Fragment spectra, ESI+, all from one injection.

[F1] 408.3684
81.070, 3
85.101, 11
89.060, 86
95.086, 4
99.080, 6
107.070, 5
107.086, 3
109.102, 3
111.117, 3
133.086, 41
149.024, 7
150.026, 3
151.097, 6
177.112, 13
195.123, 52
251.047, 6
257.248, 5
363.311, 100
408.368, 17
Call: Tentatively 2-[2-[2-(2-tetradecoxyethoxy)ethoxy]ethoxy]ethanol, CCCCCCCCCCCCCCOCCOCCOCCOCCO or a related isomer (C22H46O5, [M+NH4]+). Elutes at 11.0 min.
Fragment ions: 85.101: C6H13+ | 95.086: C7H11+ | 99.080: C6H11O+ | 107.070: C4H11O3+ | 151.097: C6H15O4+ | 195.123: C8H19O5+ | 363.311: C20H43O5+ (loss of C2H7N) | 408.368: C22H50NO5+ (precursor)
Structure candidates for C22H46O5 [M+NH4]+, most likely first: 24% 2-[2-[2-(2-tetradecoxyethoxy)ethoxy]ethoxy]ethanol, CCCCCCCCCCCCCCOCCOCCOCCOCCO | 76% none of these

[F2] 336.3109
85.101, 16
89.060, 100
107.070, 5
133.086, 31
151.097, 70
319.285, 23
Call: [M+NH4]+ of C18H38O4; probably Triethylene Glycol Monododecyl Ether, CCCCCCCCCCCCOCCOCCOCCO or a near isomer. Likely class: Organooxygen compounds. Elutes at 11.0 min.
Fragment ions: 85.101: C6H13+ | 107.070: C4H11O3+ | 151.097: C6H15O4+ (loss of C12H27N) | 319.285: C18H39O4+ (loss of NH3)
Structure candidates for C18H38O4 [M+NH4]+, most likely first: 72% Triethylene Glycol Monododecyl Ether, CCCCCCCCCCCCOCCOCCOCCO | 6% 2-[2-[2-(10-methylundecoxy)ethoxy]ethoxy]ethanol, CC(C)CCCCCCCCCOCCOCCOCCO | 5% 2-[2-[2-(3-methylundecoxy)ethoxy]ethoxy]ethanol, CCCCCCCCC(C)CCOCCOCCOCCO | 4% 2-[2-[2-(9-methylundecoxy)ethoxy]ethoxy]ethanol, CCC(C)CCCCCCCCOCCOCCOCCO | 3% 2-[2-[2-(5-methylundecoxy)ethoxy]ethoxy]ethanol, CCCCCCC(C)CCCCOCCOCCOCCO | 10% none of these

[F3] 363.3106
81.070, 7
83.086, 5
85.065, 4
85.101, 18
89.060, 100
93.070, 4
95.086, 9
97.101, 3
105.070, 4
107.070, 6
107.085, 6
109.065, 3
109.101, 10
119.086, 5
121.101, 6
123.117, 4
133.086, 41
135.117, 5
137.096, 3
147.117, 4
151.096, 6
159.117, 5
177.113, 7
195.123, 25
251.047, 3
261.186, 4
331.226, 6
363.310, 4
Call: Tentatively 3,6,9,12-Tetraoxatetracosan-1-ol, CCCCCCCCCCCCOCCOCCOCCOCCO or a related isomer (C20H42O5, [M+H]+). Likely class: Organooxygen compounds. Elutes at 11.0 min.
Fragment ions: 81.070: C6H9+ | 83.086: C6H11+ | 85.101: C6H13+ | 95.086: C7H11+ | 107.070: C4H11O3+ | 107.085: C8H11+ | 109.101: C8H13+ | 119.086: C9H11+ | 121.101: C9H13+ | 135.117: C10H15+ | 147.117: C11H15+ | 151.096: C6H15O4+ | 159.117: C12H15+ | 195.123: C8H19O5+ (loss of C12H24) | 363.310: C20H43O5+ (precursor)
Structure candidates for C20H42O5 [M+H]+, most likely first: 30% 3,6,9,12-Tetraoxatetracosan-1-ol, CCCCCCCCCCCCOCCOCCOCCOCCO | 3% 2-[2-[2-[2-(3-methylundecoxy)ethoxy]ethoxy]ethoxy]ethanol, CCCCCCCCC(C)CCOCCOCCOCCOCCO | 67% none of these

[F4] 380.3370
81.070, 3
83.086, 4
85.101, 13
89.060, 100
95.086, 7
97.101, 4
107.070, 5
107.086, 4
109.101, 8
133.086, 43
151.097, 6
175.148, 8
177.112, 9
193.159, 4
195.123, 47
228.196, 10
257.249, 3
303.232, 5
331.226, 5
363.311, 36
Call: [M+NH4]+ of C20H42O5; probably 3,6,9,12-Tetraoxatetracosan-1-ol, CCCCCCCCCCCCOCCOCCOCCOCCO or a near isomer. Elutes at 11.0 min.
Fragment ions: 85.101: C6H13+ | 95.086: C7H11+ | 97.101: C7H13+ | 107.070: C4H11O3+ | 109.101: C8H13+ | 151.097: C6H15O4+ | 175.148: C13H19+ | 193.159: C13H21O+ (loss of C7H25NO4) | 195.123: C8H19O5+ (loss of C12H27N) | 363.311: C20H43O5+ (loss of NH3)
Structure candidates for C20H42O5 [M+NH4]+, most likely first: 80% 3,6,9,12-Tetraoxatetracosan-1-ol, CCCCCCCCCCCCOCCOCCOCCOCCO | 6% 2-[2-[2-[2-(3-methylundecoxy)ethoxy]ethoxy]ethoxy]ethanol, CCCCCCCCC(C)CCOCCOCCOCCOCCO | 14% none of these

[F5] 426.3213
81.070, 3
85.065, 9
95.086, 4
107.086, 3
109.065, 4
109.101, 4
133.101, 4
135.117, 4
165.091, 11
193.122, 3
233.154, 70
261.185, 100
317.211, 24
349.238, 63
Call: Ion formula probably C24H44NO5+. Elutes at 11.0 min.
Fragment ions: 85.065: C5H9O+ | 109.065: C7H9O+ | 165.091: C10H13O2+ | 233.154: C15H21O2+ (loss of C9H23NO3) | 349.238: C21H33O4+ (loss of C3H11NO)

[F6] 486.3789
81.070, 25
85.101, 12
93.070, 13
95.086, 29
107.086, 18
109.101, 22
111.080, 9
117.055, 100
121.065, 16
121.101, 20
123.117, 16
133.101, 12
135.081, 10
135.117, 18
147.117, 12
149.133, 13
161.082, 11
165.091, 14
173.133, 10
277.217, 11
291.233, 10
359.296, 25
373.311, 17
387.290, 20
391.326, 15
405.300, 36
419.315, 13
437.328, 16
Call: C27H52NO6+; most likely C27H48O6 as [M+NH4]+. No structure assigned. Elutes at 11.1 min.
Fragment ions: 81.070: C6H9+ | 85.101: C6H13+ | 93.070: C7H9+ | 95.086: C7H11+ | 107.086: C8H11+ | 109.101: C8H13+ | 111.080: C7H11O+ | 117.055: C5H9O3+ | 121.065: C8H9O+ | 121.101: C9H13+ | 123.117: C9H15+ | 133.101: C10H13+ | 135.081: C9H11O+ | 135.117: C10H15+ | 147.117: C11H15+ | 149.133: C11H17+ | 161.082: C7H13O4+ | 165.091: C10H13O2+ | 173.133: C13H17+ | 373.311: C25H41O2+ (loss of C2H11NO4) | 387.290: C25H39O3+ (loss of C2H13NO3) | 405.300: C25H41O4+ (loss of C2H11NO2) | 419.315: C26H43O4+ (loss of CH9NO2)

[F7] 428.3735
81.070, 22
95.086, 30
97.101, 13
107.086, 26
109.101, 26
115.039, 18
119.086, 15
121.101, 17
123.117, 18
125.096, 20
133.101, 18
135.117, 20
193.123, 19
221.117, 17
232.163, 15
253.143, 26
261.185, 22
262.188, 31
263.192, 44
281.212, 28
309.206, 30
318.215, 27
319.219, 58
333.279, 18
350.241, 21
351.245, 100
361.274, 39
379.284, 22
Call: Ion formula probably C25H50NO4+. A better scan would help confirm this. Much of the strong signal is not assigned to this ion. Elutes at 11.1 min.

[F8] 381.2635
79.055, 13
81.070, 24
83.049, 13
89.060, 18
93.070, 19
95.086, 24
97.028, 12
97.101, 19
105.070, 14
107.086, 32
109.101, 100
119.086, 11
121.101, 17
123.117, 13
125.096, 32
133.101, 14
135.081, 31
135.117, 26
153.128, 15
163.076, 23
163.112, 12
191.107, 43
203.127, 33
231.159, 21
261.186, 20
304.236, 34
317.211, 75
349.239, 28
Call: C22H37O5+; most likely C22H36O5 as [M+H]+. No structure assigned. Elutes at 11.1 min.
Fragment ions: 79.055: C6H7+ | 81.070: C6H9+ | 83.049: C5H7O+ | 93.070: C7H9+ | 95.086: C7H11+ | 97.028: C5H5O2+ | 97.101: C7H13+ | 105.070: C8H9+ | 107.086: C8H11+ | 109.101: C8H13+ | 119.086: C9H11+ | 121.101: C9H13+ | 123.117: C9H15+ | 125.096: C8H13O+ | 133.101: C10H13+ | 135.081: C9H11O+ | 135.117: C10H15+ | 153.128: C10H17O+ | 163.076: C10H11O2+ | 163.112: C11H15O+ | 191.107: C12H15O2+ (loss of C10H22O3) | 203.127: C10H19O4+ (loss of C12H18O) | 231.159: C12H23O4+ (loss of C10H14O) | 261.186: C17H25O2+ (loss of C5H12O3) | 317.211: C20H29O3+ (loss of C2H8O2)

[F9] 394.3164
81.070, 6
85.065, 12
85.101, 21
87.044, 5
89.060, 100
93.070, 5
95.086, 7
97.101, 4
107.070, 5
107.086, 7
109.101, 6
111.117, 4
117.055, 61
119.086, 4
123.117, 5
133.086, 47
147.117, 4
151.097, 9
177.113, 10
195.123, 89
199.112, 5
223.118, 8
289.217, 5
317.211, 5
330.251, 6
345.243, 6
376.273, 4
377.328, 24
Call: C20H44NO6+; most likely C20H40O6 as [M+NH4]+. No structure assigned. Elutes at 11.1 min.
Fragment ions: 81.070: C6H9+ | 85.065: C5H9O+ | 85.101: C6H13+ | 87.044: C4H7O2+ | 89.060: C4H9O2+ | 93.070: C7H9+ | 95.086: C7H11+ | 97.101: C7H13+ | 107.070: C4H11O3+ | 107.086: C8H11+ | 109.101: C8H13+ | 117.055: C5H9O3+ | 119.086: C9H11+ | 123.117: C9H15+ | 133.086: C6H13O3+ | 147.117: C11H15+ | 151.097: C6H15O4+ | 177.113: C8H17O4+ | 195.123: C8H19O5+ (loss of C12H25NO) | 223.118: C9H19O6+ (loss of C11H25N)

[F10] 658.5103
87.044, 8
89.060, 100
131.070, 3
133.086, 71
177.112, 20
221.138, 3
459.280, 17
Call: C33H72NO11+; most likely C33H68O11 as [M+NH4]+. No structure assigned. Elutes at 11.1 min.
Fragment ions: 87.044: C4H7O2+ | 89.060: C4H9O2+ | 133.086: C6H13O3+ | 177.112: C8H17O4+ | 459.280: C20H43O11+ (loss of C13H29N)
Structure candidates for C33H68O11 [M+NH4]+, most likely first: 23% C13-Alcohol-10-ethoxylate, CCCCCCCCCCCCCOCCOCCOCCOCCOCCOCCOCCOCCOCCOCCO | 20% CCCCCCCCCCCC(C)OCCOCCOCCOCCOCCOCCOCCOCCOCCOCCO | 5% CC(C)CCCCCCCCCCOCCOCCOCCOCCOCCOCCOCCOCCOCCOCCO | 52% none of these

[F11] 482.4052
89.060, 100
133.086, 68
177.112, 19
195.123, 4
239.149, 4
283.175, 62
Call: C25H56NO7+; most likely C25H52O7 as [M+NH4]+. No structure assigned. Elutes at 11.1 min.
Fragment ions: 195.123: C8H19O5+ | 239.149: C10H23O6+ | 283.175: C12H27O7+ (loss of C13H29N)
Structure candidates for C25H52O7 [M+NH4]+, most likely first: 27% CCCCCCCCCCCCCOCCOCCOCCOCCOCCOCCO | 8% CCCCCCCCCCCC(C)OCCOCCOCCOCCOCCOCCO (in silico) | 65% none of these

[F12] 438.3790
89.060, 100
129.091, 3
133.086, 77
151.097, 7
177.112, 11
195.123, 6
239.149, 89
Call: C23H52NO6+; most likely C23H48O6 as [M+NH4]+. No structure assigned. Likely class: Organooxygen compounds. Elutes at 11.1 min.
Fragment ions: 151.097: C6H15O4+ | 195.123: C8H19O5+ | 239.149: C10H23O6+ (loss of C13H29N)
Structure candidates for C23H48O6 [M+NH4]+, most likely first: 20% 2-[2-[2-[2-(2-tridecoxyethoxy)ethoxy]ethoxy]ethoxy]ethanol, CCCCCCCCCCCCCOCCOCCOCCOCCOCCO | 11% CCCCCCCCCCCC(C)OCCOCCOCCOCCOCCO (in silico) | 69% none of these

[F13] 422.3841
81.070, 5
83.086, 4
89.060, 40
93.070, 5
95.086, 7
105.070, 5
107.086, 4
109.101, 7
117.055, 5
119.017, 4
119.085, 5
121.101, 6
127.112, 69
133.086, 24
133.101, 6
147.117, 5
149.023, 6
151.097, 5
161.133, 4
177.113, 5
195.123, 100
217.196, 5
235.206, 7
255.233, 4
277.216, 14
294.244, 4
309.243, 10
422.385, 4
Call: C23H52NO5+; most likely C23H48O5 as [M+NH4]+. No structure assigned. Elutes at 11.2 min.
Fragment ions: 81.070: C6H9+ | 83.086: C6H11+ | 93.070: C7H9+ | 95.086: C7H11+ | 105.070: C8H9+ | 107.086: C8H11+ | 109.101: C8H13+ | 117.055: C5H9O3+ | 119.085: C9H11+ | 121.101: C9H13+ | 127.112: C8H15O+ | 133.101: C10H13+ | 147.117: C11H15+ | 151.097: C6H15O4+ | 161.133: C12H17+ | 195.123: C8H19O5+ | 217.196: C16H25+ | 422.385: C23H52NO5+ (precursor)
Structure candidates for C23H48O5 [M+NH4]+, most likely first: 52% 2-[2-[2-(2-pentadecoxyethoxy)ethoxy]ethoxy]ethanol, CCCCCCCCCCCCCCCOCCOCCOCCOCCO | 5% CC(C)CCCC(C)CCCC(C)CCOCCOCCOCCOCCO | 43% none of these

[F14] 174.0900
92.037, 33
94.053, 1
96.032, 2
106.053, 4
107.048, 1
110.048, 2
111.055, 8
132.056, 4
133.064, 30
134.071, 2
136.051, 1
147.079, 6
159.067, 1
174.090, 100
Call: Losses from the precursor: HCN to 147.079. Low-mass fragments fit 134.071 C7H8N3+, 132.056 C7H6N3+. No confident formula. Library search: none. Elutes at 11.2 min.

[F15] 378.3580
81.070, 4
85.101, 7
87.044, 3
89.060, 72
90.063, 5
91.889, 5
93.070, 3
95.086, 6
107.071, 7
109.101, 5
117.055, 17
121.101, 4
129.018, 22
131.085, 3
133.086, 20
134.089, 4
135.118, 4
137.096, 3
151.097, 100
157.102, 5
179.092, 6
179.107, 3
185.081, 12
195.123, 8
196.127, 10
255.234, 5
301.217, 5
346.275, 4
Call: C21H48NO4+; most likely C21H44O4 as [M+NH4]+. No structure assigned. Elutes at 11.2 min.
Fragment ions: 85.101: C6H13+ | 95.086: C7H11+ | 107.071: C4H11O3+ | 109.101: C8H13+ | 117.055: C5H9O3+ | 121.101: C9H13+ | 151.097: C6H15O4+
Structure candidates for C21H44O4 [M+NH4]+, most likely first: 51% 2-[2-(2-pentadecoxyethoxy)ethoxy]ethanol, CCCCCCCCCCCCCCCOCCOCCOCCO | 49% none of these

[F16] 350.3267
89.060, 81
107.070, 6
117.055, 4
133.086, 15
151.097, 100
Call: Tentatively 2-[2-(2-tridecoxyethoxy)ethoxy]ethanol, CCCCCCCCCCCCCOCCOCCOCCO or a related isomer (C19H40O4, [M+NH4]+). Likely class: Organooxygen compounds. Elutes at 11.2 min.
Fragment ions: 107.070: C4H11O3+ | 151.097: C6H15O4+ (loss of C13H29N)
Structure candidates for C19H40O4 [M+NH4]+, most likely first: 50% 2-[2-(2-tridecoxyethoxy)ethoxy]ethanol, CCCCCCCCCCCCCOCCOCCOCCO | 9% 2-[2-(2-tridecan-2-yloxyethoxy)ethoxy]ethanol, CCCCCCCCCCCC(C)OCCOCCOCCO | 41% none of these

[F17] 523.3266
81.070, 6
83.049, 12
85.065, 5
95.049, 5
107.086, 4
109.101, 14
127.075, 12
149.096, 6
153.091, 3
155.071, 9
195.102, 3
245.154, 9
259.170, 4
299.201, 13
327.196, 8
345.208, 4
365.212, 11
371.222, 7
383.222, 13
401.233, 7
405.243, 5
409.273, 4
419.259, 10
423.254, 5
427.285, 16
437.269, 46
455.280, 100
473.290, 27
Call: C29H47O8+; most likely C29H46O8 as [M+H]+. No structure assigned. Elutes at 11.2 min.
Fragment ions: 81.070: C6H9+ | 83.049: C5H7O+ | 85.065: C5H9O+ | 95.049: C6H7O+ | 109.101: C8H13+ | 127.075: C7H11O2+ | 149.096: C10H13O+ | 155.071: C8H11O3+ | 245.154: C16H21O2+ | 259.170: C17H23O2+ | 299.201: C20H27O2+ | 405.243: C27H33O3+ (loss of C2H14O5) | 419.259: C28H35O3+ (loss of CH12O5) | 423.254: C27H35O4+ (loss of C2H12O4) | 427.285: C27H39O4+ (loss of C2H8O4) | 437.269: C28H37O4+ (loss of CH10O4) | 455.280: C28H39O5+ (loss of CH8O3) | 473.290: C28H41O6+ (loss of CH6O2)

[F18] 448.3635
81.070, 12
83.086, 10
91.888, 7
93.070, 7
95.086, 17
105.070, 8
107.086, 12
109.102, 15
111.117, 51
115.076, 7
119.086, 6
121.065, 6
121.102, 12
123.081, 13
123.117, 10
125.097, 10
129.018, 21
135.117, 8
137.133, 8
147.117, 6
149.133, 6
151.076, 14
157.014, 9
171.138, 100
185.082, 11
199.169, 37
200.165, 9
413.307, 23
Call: Ion formula probably C24H50NO6+. Elutes at 11.2 min.
Fragment ions: 81.070: C6H9+ | 83.086: C6H11+ | 93.070: C7H9+ | 95.086: C7H11+ | 105.070: C8H9+ | 107.086: C8H11+ | 109.102: C8H13+ | 111.117: C8H15+ | 115.076: C6H11O2+ | 119.086: C9H11+ | 121.065: C8H9O+ | 121.102: C9H13+ | 123.081: C8H11O+ | 123.117: C9H15+ | 125.097: C8H13O+ | 129.018: C5H5O4+ | 135.117: C10H15+ | 137.133: C10H17+ | 147.117: C11H15+ | 149.133: C11H17+ | 151.076: C9H11O2+ | 171.138: C10H19O2+ | 185.082: C9H13O4+ | 199.169: C12H23O2+ | 200.165: C11H22NO2+

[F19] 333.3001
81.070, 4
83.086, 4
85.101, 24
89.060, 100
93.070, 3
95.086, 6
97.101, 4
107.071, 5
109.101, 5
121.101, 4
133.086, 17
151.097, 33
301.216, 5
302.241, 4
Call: Tentatively 2-[2-(2-tridecoxyethoxy)ethoxy]ethanol, CCCCCCCCCCCCCOCCOCCOCCO or a related isomer (C19H40O4, [M+H]+). Elutes at 11.2 min.
Fragment ions: 81.070: C6H9+ | 83.086: C6H11+ | 85.101: C6H13+ | 95.086: C7H11+ | 97.101: C7H13+ | 107.071: C4H11O3+ | 109.101: C8H13+ | 151.097: C6H15O4+ (loss of C13H26)
Structure candidates for C19H40O4 [M+H]+, most likely first: 18% 2-[2-(2-tridecoxyethoxy)ethoxy]ethanol, CCCCCCCCCCCCCOCCOCCOCCO | 82% none of these

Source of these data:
Instrument: Q Exactive
Study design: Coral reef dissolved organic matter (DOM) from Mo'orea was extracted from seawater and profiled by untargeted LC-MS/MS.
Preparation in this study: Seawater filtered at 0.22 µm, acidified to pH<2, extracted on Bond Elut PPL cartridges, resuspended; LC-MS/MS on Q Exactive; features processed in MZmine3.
Run type: standard
Method: Q Exactive LC-MS/MS, PPL extract
Title: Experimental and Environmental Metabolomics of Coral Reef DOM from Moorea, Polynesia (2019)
